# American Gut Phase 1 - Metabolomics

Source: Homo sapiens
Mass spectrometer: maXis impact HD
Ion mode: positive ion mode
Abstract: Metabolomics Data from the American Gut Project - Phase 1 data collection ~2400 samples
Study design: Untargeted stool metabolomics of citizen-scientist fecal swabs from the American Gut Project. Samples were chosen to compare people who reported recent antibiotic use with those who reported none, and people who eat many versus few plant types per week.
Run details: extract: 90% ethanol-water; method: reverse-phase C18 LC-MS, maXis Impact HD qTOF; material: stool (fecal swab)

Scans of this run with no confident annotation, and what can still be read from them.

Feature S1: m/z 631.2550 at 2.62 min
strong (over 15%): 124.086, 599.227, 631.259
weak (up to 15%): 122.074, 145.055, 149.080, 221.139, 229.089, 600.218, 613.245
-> Neutral losses: H2O to 613.245, CH4O to 599.227. Fragments with one fitting formula: 124.086 C6H10N3+. Candidate ion formulas, none certain: C31H37F2N4O8+ (score 0.08, explains 80%).

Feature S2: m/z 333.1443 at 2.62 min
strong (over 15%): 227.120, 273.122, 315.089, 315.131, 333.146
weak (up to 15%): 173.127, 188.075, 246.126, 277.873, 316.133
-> Best ion formula, uncertain: C17H21N2O5+.

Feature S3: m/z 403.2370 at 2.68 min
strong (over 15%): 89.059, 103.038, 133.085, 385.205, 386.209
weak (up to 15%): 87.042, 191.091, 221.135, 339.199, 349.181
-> Reads as magnesium adduct ion (MgC14H36N4O6Na+). Estimated probability 0.73.

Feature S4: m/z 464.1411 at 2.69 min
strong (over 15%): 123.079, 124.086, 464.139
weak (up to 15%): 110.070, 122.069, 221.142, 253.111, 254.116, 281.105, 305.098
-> Fragments with one fitting formula: 110.070 C5H8N3+.

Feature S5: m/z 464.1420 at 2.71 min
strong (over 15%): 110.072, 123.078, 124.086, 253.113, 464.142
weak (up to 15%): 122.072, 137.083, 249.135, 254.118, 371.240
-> Fragments with one fitting formula: 124.086 C6H10N3+. Candidate ion formulas, none certain: C20H26N5O4S2+ (score 0.09, explains 90%).

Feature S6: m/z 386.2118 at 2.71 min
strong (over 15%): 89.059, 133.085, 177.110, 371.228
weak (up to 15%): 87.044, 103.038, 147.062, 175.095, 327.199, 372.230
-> Reads as magnesium adduct ion (MgC13H34N2O9+). Estimated probability 0.74.

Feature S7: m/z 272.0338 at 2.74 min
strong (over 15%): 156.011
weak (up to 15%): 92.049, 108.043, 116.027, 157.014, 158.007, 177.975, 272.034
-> [M+H]+ of C9H10N4O2S2; best candidate, uncertain: sulfamethizole, Cc1nnc(NS(=O)(=O)c2ccc(N)cc2)s1. The selected precursor is its M+1 isotope peak. Estimated probability 0.57.

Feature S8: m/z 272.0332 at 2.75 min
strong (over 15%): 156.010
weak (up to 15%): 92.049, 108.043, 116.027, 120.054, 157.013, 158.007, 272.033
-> [M+H]+ of C9H10N4O2S2; best candidate, uncertain: sulfamethizole, Cc1nnc(NS(=O)(=O)c2ccc(N)cc2)s1. The selected precursor is its M+1 isotope peak. Estimated probability 0.58.

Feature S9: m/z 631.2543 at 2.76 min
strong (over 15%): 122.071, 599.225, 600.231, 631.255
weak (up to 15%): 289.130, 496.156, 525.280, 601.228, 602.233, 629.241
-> Neutral losses: CH4O to 599.225. Fragments with one fitting formula: 122.071 C6H8N3+. Candidate ion formulas, none certain: C29H39N6O8S+ (score 0.09, explains 89%).

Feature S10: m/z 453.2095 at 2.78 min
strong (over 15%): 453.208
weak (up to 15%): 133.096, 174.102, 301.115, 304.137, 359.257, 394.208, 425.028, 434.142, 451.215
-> Best ion formula, uncertain: C24H31F2O6+. This scan alone may not settle the call.

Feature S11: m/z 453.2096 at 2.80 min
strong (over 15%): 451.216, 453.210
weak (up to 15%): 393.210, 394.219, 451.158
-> Best ion formula, uncertain: C18H38KO10+. Another ion of the same compound would help confirm this. Much of the strong signal is not assigned to this ion.

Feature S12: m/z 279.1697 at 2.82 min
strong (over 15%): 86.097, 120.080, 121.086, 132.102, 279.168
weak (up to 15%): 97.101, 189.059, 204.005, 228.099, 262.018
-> [M+H]+ of C15H22N2O3; a weak lead is H-Phe-Leu-OH, CC(C)CC(NC(=O)C(N)Cc1ccccc1)C(=O)O or something close to it. Likely class: Carboxylic acids and derivatives. Estimated probability 0.52.
Annotated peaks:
- m/z 86.097 C5H12N+ (C10H11NO3 lost)
- m/z 97.101 C7H13+ (C8H10N2O3 lost)
- m/z 120.080 C8H10N+ (C7H13NO3 lost)
- m/z 121.086 C5H13O3+ (C10H10N2 lost)
- m/z 132.102 C6H14NO2+ (C9H9NO lost)
- m/z 279.168 C15H23N2O3+ precursor

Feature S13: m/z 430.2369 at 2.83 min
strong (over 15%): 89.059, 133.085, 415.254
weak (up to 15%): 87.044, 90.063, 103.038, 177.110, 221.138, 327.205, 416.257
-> Fragments with one fitting formula: 103.038 C4H7O3+, 89.059 C4H9O2+.

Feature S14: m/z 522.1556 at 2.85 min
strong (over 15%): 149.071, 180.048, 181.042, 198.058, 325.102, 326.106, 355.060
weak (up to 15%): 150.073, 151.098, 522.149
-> Best ion formula, uncertain: C23H28N3O9S+. Estimated probability 0.57.
Annotated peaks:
- m/z 149.071 C8H9N2O+
- m/z 151.098 C9H13NO+•
- m/z 180.048 C9H10NOS+
- m/z 181.042 C8H9N2OS+
- m/z 198.058 C9H12NO2S+
- m/z 522.149 C23H28N3O9S+ precursor

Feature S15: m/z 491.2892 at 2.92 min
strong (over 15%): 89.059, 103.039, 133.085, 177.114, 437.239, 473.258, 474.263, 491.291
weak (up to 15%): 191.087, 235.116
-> Best ion formula, uncertain: C28H44O5P+. The call may need more than this one scan.

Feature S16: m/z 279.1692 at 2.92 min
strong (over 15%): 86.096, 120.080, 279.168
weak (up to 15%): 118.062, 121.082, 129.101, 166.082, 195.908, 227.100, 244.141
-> Likely formula C15H22N2O3 ([M+H]+, ion C15H23N2O3+). Likely class: Carboxylic acids and derivatives. This scan alone may not settle the call. Estimated probability 0.88.
Annotated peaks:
- m/z 86.096 C5H12N+ (C10H11NO3 lost)
- m/z 120.080 C8H10N+ (C7H13NO3 lost)
- m/z 279.168 C15H23N2O3+ precursor
Possible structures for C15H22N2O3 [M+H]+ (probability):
- H-Leu-Phe-OH, CC(C)CC(N)C(=O)NC(Cc1ccccc1)C(=O)O, p=0.22
- H-Ile-Phe, CCC(C)C(N)C(=O)NC(Cc1ccccc1)C(=O)O, p=0.03
- other, p=0.75

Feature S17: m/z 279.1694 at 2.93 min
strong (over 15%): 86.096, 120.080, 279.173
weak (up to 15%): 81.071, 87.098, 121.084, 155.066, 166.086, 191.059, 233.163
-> Likely formula C15H22N2O3 ([M+H]+, ion C15H23N2O3+). Likely class: Carboxylic acids and derivatives. This scan alone may not settle the call. Estimated probability 0.88.
Annotated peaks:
- m/z 86.096 C5H12N+ (C10H11NO3 lost)
- m/z 120.080 C8H10N+ (C7H13NO3 lost)
- m/z 166.086 C9H12NO2+ (C6H11NO lost)
- m/z 233.163 C14H21N2O+ (CH2O2 lost)
- m/z 279.173 C15H23N2O3+ precursor
Possible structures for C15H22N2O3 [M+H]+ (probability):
- H-Leu-Phe-OH, CC(C)CC(N)C(=O)NC(Cc1ccccc1)C(=O)O, p=0.22
- H-Ile-Phe, CCC(C)C(N)C(=O)NC(Cc1ccccc1)C(=O)O, p=0.03
- other, p=0.75

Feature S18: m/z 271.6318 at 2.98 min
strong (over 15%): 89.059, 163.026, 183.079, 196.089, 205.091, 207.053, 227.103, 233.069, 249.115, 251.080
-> Not annotated.

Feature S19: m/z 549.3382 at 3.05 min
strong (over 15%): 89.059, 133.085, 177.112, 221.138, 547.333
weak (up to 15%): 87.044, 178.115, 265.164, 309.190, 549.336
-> Fragments with one fitting formula: 89.059 C4H9O2+, 87.044 C4H7O2+.

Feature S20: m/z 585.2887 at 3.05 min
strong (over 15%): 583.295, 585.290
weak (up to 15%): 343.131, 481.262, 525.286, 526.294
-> Best ion formula, uncertain: C24H50KO13+. Another ion of the same compound would help confirm this. Much of the strong signal is not assigned to this ion.

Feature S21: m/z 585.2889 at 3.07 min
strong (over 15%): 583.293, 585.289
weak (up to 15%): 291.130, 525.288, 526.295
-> Best ion formula, uncertain: C24H50KO13+. Another ion of the same compound would help confirm this. Much of the strong signal is not assigned to this ion.

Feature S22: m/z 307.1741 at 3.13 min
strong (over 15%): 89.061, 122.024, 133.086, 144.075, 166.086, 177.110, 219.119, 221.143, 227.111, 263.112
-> Fragments with one fitting formula: 133.086 C6H13O3+.

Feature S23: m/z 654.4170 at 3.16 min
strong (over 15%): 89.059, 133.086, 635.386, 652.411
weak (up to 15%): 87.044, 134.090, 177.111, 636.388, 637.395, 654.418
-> [M+NH4]+ of C28H58O15; best candidate, uncertain: HO-PEG14-OH, OCCOCCOCCOCCOCCOCCOCCOCCOCCOCCOCCOCCOCCOCCO. The selected precursor is its M+2 isotope peak. Estimated probability 0.62.

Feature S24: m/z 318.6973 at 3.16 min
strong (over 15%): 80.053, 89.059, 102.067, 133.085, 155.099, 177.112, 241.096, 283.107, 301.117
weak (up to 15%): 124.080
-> Fragments with one fitting formula: 89.059 C4H9O2+.

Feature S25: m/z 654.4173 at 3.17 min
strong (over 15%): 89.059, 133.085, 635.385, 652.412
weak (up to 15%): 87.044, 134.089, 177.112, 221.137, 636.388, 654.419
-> [M+NH4]+ of C28H58O15, probably HO-PEG14-OH, OCCOCCOCCOCCOCCOCCOCCOCCOCCOCCOCCOCCOCCOCCO. The selected precursor is its M+2 isotope peak. Estimated probability 0.70.

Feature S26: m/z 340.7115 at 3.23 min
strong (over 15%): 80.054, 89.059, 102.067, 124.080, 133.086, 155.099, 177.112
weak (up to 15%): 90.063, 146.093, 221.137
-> Fragments with one fitting formula: 133.086 C6H13O3+, 89.059 C4H9O2+.

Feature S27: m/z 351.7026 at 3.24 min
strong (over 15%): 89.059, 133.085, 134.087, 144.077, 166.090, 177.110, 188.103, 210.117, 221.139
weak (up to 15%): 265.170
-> Fragments with one fitting formula: 89.059 C4H9O2+.

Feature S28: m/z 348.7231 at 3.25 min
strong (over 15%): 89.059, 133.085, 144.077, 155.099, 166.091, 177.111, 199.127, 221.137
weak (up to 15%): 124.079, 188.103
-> Fragments with one fitting formula: 89.059 C4H9O2+.

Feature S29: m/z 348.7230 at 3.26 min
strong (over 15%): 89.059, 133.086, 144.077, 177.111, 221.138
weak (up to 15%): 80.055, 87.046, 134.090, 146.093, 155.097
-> Fragments with one fitting formula: 133.086 C6H13O3+, 89.059 C4H9O2+.

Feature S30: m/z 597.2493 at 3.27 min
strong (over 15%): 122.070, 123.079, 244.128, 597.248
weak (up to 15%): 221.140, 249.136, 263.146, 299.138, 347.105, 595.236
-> Fragments with one fitting formula: 122.070 C6H8N3+.

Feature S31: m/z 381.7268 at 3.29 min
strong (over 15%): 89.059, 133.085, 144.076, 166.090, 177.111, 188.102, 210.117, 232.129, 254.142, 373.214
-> Fragments with one fitting formula: 144.076 C5H10N3O2+, 89.059 C4H9O2+.

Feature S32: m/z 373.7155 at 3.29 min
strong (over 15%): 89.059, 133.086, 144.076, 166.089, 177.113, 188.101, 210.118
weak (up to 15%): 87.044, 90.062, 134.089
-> Fragments with one fitting formula: 144.076 C5H10N3O2+, 133.086 C6H13O3+, 89.059 C4H9O2+, 87.044 C4H7O2+.

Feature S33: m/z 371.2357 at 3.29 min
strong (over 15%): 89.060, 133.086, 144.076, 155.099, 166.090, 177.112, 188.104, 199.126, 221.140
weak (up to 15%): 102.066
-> Fragments with one fitting formula: 102.066 C3H8N3O+, 89.060 C4H9O2+.

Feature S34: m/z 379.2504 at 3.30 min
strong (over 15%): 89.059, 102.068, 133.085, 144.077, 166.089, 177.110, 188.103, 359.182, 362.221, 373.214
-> Best ion formula, uncertain: C22H35O5+. This scan alone may not settle the call.
